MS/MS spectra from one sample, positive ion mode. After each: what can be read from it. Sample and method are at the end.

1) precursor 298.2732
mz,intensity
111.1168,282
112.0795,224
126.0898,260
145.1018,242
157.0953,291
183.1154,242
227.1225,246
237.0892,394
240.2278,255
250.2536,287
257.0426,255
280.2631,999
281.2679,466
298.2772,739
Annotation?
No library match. Formula: undetermined. Losses from the precursor: H2O to 280.2631. By mass alone: 111.1168 C8H15+. RT = 298 s

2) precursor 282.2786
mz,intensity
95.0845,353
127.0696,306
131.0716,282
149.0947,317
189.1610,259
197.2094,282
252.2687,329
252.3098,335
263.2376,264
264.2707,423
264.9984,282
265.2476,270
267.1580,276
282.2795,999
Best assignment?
Tentative composition C18H36NO+. RT = 340 s

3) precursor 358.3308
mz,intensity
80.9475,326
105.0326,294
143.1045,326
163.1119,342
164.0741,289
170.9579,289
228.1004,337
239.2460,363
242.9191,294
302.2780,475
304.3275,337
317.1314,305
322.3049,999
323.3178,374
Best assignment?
Tentative composition C21H44NO3+. Much of the strong signal is not assigned to this ion. RT = 351 s

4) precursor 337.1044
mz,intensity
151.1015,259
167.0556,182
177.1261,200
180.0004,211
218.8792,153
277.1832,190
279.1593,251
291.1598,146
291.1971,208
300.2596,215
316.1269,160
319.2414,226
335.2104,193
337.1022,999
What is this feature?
Ion formula C18H18NaO5+; adduct and structure open. This ion alone may not settle the call. Much of the strong signal is not assigned to this ion. RT = 331 s

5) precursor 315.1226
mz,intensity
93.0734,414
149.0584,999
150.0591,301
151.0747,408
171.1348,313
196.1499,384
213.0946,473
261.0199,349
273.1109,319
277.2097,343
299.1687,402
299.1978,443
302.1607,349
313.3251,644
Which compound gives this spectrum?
Tentative composition C18H19O5+. Much of the strong signal is not assigned to this ion. RT = 342 s

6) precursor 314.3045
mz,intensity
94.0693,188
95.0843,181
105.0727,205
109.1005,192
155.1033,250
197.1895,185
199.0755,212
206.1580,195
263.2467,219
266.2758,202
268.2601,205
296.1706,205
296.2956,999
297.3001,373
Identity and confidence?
Ion formula C19H40NO2+; adduct and structure open. Much of the strong signal is not assigned to this ion. RT = 358 s

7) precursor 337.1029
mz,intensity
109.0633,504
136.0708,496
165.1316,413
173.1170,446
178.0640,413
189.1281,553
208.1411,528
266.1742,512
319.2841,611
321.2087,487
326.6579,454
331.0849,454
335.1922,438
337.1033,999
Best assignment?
Tentative composition C18H18NaO5+. This ion alone may not settle the call. RT = 313 s

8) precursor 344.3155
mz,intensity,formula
95.0856,131,C7H11+
163.0726,71,
225.2214,102,C15H29O+
263.2729,73,C19H35+ (CH7NO3 lost)
278.2830,163,C19H36N+ (CH6O3 lost)
279.2833,94,
290.2850,77,C20H36N+ (3 H2O lost)
291.2616,121,
306.2815,121,
308.2935,999,C20H38NO+ (2 H2O lost)
309.2975,296,
326.3057,211,C20H40NO2+ (H2O lost)
327.3077,165,
344.3137,265,precursor
Which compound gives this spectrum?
Ion formula C20H42NO3+; adduct and structure open. This scan alone may not settle the call. Confidence 0.93. RT = 331 s

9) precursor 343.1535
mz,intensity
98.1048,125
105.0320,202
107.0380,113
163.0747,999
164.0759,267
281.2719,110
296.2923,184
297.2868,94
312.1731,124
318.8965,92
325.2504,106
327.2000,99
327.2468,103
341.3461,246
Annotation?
[M+H]+ of C20H22O5; probably Di(propylene glycol) dibenzoate, CC(COCC(C)OC(=O)c1ccccc1)OC(=O)c1ccccc1 or a near isomer. Much of the strong signal is not assigned to this ion. RT = 366 s

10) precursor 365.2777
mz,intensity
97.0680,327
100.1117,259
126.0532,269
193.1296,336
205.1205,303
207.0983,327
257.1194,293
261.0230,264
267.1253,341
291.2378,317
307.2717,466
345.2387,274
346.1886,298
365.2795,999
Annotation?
Ion formula C19H38N2NaO3+; adduct and structure open. This scan alone may not settle the call. RT = 288 s

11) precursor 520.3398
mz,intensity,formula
79.0239,131,
104.1086,260,
104.1294,184,
109.1006,129,C8H13+
137.0953,124,C9H13O+
149.1311,146,C11H17+
163.0748,446,C10H11O2+
181.0287,140,
184.0740,999,
258.0990,135,
282.1499,191,C18H20NO2+
499.2441,151,
502.3369,144,
520.3419,528,precursor
Which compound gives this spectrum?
Tentatively the lipid LPC 18:2 (C26H50NO7P, [M+H]+). Confidence 0.57. RT = 350 s

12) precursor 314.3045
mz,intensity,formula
95.0835,70,
105.0340,82,
123.1141,70,
149.0614,134,
175.0998,70,
185.0195,80,
185.1195,68,
235.0975,93,
266.2848,251,C18H36N+ (CH4O2 lost)
267.1120,69,
278.1833,86,
278.2854,233,C19H36N+ (2 H2O lost)
296.2946,999,C19H38NO+ (H2O lost)
297.2993,300,
What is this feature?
C19H40NO2+; most likely C19H39NO2 as [M+H]+. No structure assigned. Confidence 0.82. RT = 356 s

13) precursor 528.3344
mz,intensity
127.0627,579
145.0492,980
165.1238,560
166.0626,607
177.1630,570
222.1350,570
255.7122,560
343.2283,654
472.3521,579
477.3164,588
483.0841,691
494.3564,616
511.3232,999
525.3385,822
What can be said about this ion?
Tentative composition C24H50NO11+. This scan alone may not settle the call. Much of the strong signal is not assigned to this ion. RT = 304 s

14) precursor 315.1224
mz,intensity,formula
85.0366,100,
99.0762,84,
105.0310,99,
130.0789,84,
137.1000,82,
149.0597,999,C9H9O2+
150.0617,86,
151.0615,124,
197.0949,87,C14H13O+
238.9389,89,
251.2057,100,
254.2586,120,
268.2626,126,
313.3224,103,
Best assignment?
Tentative composition C18H19O5+. Confidence 0.60. RT = 341 s.
Ranked candidates for C18H18O5 [M+H]+: 43% Diethylene glycol dibenzoate, O=C(OCCOCCOC(=O)c1ccccc1)c1ccccc1; 57% none of these

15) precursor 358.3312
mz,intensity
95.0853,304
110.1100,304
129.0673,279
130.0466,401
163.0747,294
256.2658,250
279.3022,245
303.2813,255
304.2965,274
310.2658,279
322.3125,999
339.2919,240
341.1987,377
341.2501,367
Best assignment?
Tentative composition C21H44NO3+. Much of the strong signal is not assigned to this ion. RT = 349 s

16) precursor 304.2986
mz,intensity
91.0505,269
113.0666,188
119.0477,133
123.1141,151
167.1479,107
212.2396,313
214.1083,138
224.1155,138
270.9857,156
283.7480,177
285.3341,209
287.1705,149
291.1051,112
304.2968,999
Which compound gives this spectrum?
Ion formula C21H38N+; adduct and structure open. This scan alone may not settle the call. Much of the strong signal is not assigned to this ion. RT = 357 s

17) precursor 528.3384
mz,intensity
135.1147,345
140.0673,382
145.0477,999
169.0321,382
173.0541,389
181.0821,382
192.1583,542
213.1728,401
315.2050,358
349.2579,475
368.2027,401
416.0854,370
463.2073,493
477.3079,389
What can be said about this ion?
Tentative composition C24H50NO11+. This scan alone may not settle the call. Much of the strong signal is not assigned to this ion. RT = 293 s

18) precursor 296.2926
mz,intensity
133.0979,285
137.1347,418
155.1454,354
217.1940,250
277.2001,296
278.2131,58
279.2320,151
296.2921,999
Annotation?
Tentative composition C19H38NO+. This scan alone may not settle the call. RT = 358 s

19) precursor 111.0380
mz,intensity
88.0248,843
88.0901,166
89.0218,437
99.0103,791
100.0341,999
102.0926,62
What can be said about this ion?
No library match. Formula: undetermined. RT = 287 s

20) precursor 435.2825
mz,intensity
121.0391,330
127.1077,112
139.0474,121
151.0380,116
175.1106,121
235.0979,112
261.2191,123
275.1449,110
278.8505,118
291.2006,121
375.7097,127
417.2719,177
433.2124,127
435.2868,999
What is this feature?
Tentative composition C24H39N2O5+. This scan alone may not settle the call. RT = 319 s

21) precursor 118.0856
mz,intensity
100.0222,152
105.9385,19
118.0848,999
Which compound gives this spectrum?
Tentative composition C5H12NO2+. This scan alone may not settle the call. RT = 292 s

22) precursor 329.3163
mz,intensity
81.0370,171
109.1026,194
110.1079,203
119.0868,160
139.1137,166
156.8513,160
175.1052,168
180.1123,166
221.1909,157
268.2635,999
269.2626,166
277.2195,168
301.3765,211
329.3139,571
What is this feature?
Tentative composition C19H41N2O2+. This scan alone may not settle the call. Much of the strong signal is not assigned to this ion. RT = 330 s

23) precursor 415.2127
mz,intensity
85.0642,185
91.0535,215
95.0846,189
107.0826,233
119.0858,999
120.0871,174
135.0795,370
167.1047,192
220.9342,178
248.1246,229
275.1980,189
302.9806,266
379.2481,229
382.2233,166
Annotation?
Ion formula C24H31O6+; adduct and structure open. This scan alone may not settle the call. RT = 325 s

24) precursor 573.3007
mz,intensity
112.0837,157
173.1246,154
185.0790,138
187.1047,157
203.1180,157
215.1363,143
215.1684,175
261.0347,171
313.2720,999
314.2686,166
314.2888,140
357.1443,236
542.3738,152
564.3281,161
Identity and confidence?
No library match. Formula: undetermined. RT = 357 s

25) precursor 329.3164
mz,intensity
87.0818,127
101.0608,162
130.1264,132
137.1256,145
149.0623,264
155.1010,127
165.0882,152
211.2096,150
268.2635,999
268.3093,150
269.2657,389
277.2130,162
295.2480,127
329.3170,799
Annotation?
Tentative composition C19H41N2O2+. This scan alone may not settle the call. Much of the strong signal is not assigned to this ion. RT = 329 s

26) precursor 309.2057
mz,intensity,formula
109.1006,194,C8H13+
123.0436,133,C7H7O2+
127.0337,128,
139.1138,124,
153.0913,161,C9H13O2+
165.0919,457,C10H13O2+
166.0929,209,
193.1245,409,
205.1091,122,
241.1563,144,C17H21O+ (CH8O3 lost)
263.1968,207,
291.1942,999,C18H27O3+ (H2O lost)
292.1958,181,
293.1407,133,
Annotation?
Tentative composition C18H29O4+. Confidence 0.81. RT = 359 s

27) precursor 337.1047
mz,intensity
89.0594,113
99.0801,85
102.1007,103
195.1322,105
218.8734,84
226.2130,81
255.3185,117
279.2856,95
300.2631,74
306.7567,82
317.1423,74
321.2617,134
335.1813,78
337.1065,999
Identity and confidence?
Tentative composition C18H18NaO5+. This ion alone may not settle the call. RT = 344 s

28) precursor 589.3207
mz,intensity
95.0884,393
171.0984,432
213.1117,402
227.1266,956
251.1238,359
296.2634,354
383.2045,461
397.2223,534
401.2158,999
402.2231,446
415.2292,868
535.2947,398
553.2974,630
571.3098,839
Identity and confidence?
Tentative composition C29H49O12+. This ion alone may not settle the call. RT = 312 s

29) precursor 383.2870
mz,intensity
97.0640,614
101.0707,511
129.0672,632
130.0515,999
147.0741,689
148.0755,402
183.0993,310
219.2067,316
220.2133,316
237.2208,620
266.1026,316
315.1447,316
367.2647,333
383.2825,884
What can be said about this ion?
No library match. Formula: undetermined. By mass alone: 101.0707 C4H9N2O+. RT = 364 s

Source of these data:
Sample origin: Homo sapiens
Mass spectrometer: maXis
Study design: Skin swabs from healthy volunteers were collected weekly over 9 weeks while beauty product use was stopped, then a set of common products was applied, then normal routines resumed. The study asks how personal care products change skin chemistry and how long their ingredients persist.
Time: week 9
Method: C18 positive ESI, maXis Q-TOF
Clinical group: healthy
Material: skin swab, Foot
Treatment: personal products resumed
Study: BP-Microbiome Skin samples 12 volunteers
